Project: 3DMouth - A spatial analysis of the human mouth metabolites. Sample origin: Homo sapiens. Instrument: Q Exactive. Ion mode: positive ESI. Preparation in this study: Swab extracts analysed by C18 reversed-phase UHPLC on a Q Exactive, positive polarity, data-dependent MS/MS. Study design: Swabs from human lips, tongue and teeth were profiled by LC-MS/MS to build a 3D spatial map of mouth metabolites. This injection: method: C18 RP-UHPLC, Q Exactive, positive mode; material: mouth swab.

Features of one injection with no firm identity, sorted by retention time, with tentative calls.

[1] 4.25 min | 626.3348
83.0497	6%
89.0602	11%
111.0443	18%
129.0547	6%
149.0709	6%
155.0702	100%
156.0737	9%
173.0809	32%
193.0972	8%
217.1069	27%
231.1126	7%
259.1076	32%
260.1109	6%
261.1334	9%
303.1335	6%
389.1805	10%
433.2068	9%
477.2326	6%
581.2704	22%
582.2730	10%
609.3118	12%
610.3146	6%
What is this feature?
Precursor loses NH3 to 609.3118. Fragments with one fitting formula: 89.0602 C4H9O2+.

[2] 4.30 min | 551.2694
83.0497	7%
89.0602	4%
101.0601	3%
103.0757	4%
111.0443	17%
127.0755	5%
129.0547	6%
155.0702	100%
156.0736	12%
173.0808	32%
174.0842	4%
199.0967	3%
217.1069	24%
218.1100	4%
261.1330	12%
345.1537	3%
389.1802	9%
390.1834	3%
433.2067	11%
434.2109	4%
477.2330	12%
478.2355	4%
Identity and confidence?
Best ion formula, uncertain: C25H43O13+. This ion alone may not settle the call. Confidence 0.90.
Annotated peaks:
- 83.0497 C5H7O+
- 89.0602 C4H9O2+
- 111.0443 C6H7O2+
- 127.0755 C7H11O2+
- 129.0547 C6H9O3+
- 217.1069 C10H17O5+
- 261.1330 C12H21O6+
- 389.1802 C18H29O9+ loss of C7H14O4
- 433.2067 C20H33O10+ loss of C5H10O3
- 477.2330 C22H37O11+ loss of C3H6O2

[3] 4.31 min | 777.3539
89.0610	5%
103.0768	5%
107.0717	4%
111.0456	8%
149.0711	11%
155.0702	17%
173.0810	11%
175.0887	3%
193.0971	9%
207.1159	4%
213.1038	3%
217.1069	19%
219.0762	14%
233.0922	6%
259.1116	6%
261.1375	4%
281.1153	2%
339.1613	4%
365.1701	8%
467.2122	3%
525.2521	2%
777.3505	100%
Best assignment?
C36H57O18+; most likely C18H28O9 as [2M+H]+. No structure assigned. This ion alone may not settle the call. Confidence 0.78.
Annotated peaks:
- 89.0610 C4H9O2+
- 103.0768 C5H11O2+
- 107.0717 C4H11O3+
- 111.0456 C6H7O2+
- 207.1159 C16H15+
- 217.1069 C10H17O5+
- 259.1116 C19H15O+
- 281.1153 C18H17O3+
- 339.1613 C21H23O4+
- 467.2122 C20H35O12+
- 525.2521 C23H41O13+
- 777.3505 C36H57O18+ (precursor)

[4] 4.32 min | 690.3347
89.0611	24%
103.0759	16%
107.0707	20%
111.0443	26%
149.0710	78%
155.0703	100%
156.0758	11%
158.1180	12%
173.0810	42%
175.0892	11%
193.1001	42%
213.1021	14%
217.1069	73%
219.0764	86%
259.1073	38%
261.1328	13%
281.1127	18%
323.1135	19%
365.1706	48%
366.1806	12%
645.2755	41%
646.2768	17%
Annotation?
Precursor loses C2H7N to 645.2755. Fragments with one fitting formula: 89.0611 C4H9O2+.

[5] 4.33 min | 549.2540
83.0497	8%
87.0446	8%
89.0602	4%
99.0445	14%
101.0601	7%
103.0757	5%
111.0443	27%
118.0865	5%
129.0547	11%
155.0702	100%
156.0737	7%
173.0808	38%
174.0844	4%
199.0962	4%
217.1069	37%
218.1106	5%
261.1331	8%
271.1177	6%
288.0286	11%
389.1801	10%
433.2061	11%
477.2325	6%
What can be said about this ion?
Formula candidates: C25H41O13+ (score 0.47, explains 93%). Fragments with one fitting formula: 118.0865 C5H12NO2+, 87.0446 C4H7O2+.

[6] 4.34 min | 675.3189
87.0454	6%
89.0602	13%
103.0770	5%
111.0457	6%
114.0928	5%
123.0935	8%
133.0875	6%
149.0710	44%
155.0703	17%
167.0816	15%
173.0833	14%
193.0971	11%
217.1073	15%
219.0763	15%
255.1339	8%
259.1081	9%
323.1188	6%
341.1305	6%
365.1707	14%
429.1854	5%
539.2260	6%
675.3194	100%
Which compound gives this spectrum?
The ion is C30H52NaO15+. This ion alone may not settle the call. Confidence 0.91.
Annotated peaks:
- 87.0454 C4H7O2+
- 89.0602 C4H9O2+
- 103.0770 C5H11O2+
- 111.0457 C6H7O2+
- 133.0875 C6H13O3+
- 255.1339 C15H20NaO2+
- 675.3194 C30H52NaO15+ (precursor)

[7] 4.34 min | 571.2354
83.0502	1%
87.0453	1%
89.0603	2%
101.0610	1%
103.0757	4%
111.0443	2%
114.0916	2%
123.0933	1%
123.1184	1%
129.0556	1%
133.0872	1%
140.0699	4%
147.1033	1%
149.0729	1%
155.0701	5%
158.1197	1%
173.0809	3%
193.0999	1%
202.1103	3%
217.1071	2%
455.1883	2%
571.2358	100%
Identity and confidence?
Formula candidates: C22H39N2O15+ (score 0.10, explains 100%). Fragments with one fitting formula: 158.1197 C8H16NO2+, 123.1184 C9H15+, 123.0933 C7H11N2+, 89.0603 C4H9O2+, 87.0453 C4H7O2+.

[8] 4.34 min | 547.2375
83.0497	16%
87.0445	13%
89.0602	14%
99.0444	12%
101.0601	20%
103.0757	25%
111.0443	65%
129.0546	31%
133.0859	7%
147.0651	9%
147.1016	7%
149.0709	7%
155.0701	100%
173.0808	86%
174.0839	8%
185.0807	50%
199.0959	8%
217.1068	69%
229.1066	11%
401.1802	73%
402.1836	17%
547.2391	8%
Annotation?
Best ion formula, uncertain: C25H39O13+. Confidence 0.61.
Annotated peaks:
- 83.0497 C5H7O+
- 87.0445 C4H7O2+
- 89.0602 C4H9O2+
- 99.0444 C5H7O2+
- 101.0601 C5H9O2+
- 103.0757 C5H11O2+
- 111.0443 C6H7O2+
- 129.0546 C6H9O3+
- 133.0859 C6H13O3+
- 147.0651 C6H11O4+
- 147.1016 C7H15O3+
- 185.0807 C9H13O4+
- 199.0959 C10H15O4+
- 217.1068 C10H17O5+
- 229.1066 C11H17O5+
- 401.1802 C19H29O9+ loss of C6H10O4
- 547.2391 C25H39O13+ (precursor)
